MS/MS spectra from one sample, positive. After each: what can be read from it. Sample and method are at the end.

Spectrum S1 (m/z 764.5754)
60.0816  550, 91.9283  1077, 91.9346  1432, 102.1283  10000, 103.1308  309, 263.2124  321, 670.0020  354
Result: Small ions: 102.1283 C6H16N+, 60.0816 C3H10N+. Retention 18.6 min.

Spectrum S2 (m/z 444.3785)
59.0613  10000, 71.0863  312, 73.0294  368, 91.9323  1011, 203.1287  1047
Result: Tentative formulas, best first: C24H50N3O4+ (81% of fragment height). Top candidate: [M+H]+ of C24H49N3O4. If C24H50N3O4+: fragment formulas: 203.1287 C10H19O4+, 59.0613 C2H7N2+. Retention 17.7 min.

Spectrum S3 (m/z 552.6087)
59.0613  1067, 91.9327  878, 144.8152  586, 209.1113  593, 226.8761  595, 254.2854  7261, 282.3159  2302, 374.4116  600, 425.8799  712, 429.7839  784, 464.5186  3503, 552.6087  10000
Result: Tentative formulas, best first: C37H78NO+ (47% of fragment height). Top candidate: [M+H]+ of C37H77NO. If C37H78NO+: fragments: 464.5186 C32H66N+, 282.3159 C19H40N+, 254.2854 C17H36N+. Retention 17.6 min.

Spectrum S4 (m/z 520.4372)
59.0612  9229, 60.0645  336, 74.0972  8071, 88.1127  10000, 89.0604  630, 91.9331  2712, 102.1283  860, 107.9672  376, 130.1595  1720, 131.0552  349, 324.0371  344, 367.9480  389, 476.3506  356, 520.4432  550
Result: Small ions: 130.1595 C8H20N+, 102.1283 C6H16N+, 89.0604 C4H9O2+, 88.1127 C5H14N+, 74.0972 C4H12N+, 59.0612 C2H7N2+. Retention 17.8 min.

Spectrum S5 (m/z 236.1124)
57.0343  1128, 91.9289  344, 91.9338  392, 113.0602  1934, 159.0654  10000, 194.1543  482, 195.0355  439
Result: Tentatively triacetin, CC(=O)OCC(COC(C)=O)OC(C)=O (C9H14O6, [M+NH4]+). Retention 17.9 min.
Possible structures for C9H14O6 [M+NH4]+ (probability): triacetin, CC(=O)OCC(COC(C)=O)OC(C)=O 54%; 1,1-diacetyloxypropan-2-yl acetate, CC(=O)OC(C)C(OC(C)=O)OC(C)=O 4%; other 42%
Fragment ions: m/z 159.0654 C7H11O4+ loss of C2H7NO2; m/z 113.0602 C6H9O2+ loss of C3H9NO4; m/z 57.0343 C3H5O+ loss of C6H13NO5

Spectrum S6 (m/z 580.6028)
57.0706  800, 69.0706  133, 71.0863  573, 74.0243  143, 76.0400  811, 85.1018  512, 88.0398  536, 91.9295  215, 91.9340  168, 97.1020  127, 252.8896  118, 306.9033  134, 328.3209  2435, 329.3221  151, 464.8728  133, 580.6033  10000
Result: Ion formula probably C38H78NO2+. Retention 16.6 min.
Fragment ions: m/z 580.6033 precursor; m/z 328.3209 C20H42NO2+; m/z 97.1020 C7H13+; m/z 88.0398 C3H6NO2+; m/z 85.1018 C6H13+; m/z 76.0400 C2H6NO2+; m/z 74.0243 C2H4NO2+; m/z 71.0863 C5H11+; m/z 69.0706 C5H9+; m/z 57.0706 C4H9+

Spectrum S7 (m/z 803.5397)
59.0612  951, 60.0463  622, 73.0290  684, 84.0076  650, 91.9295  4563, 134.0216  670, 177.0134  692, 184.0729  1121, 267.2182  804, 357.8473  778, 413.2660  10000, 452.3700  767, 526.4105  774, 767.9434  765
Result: Ion formula probably C48H76NaO8+. This scan alone may not settle the call. Retention 18.9 min.
Fragment ions: m/z 413.2660 C24H38NaO4+; m/z 73.0290 C3H5O2+

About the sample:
Species: Homo sapiens
Instrument: Q-Exactive
Preparation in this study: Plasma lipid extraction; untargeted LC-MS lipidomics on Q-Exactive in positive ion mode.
Clinical group: early-stage lung cancer
Material: plasma
Method: positive mode LC-MS, Q-Exactive
Title: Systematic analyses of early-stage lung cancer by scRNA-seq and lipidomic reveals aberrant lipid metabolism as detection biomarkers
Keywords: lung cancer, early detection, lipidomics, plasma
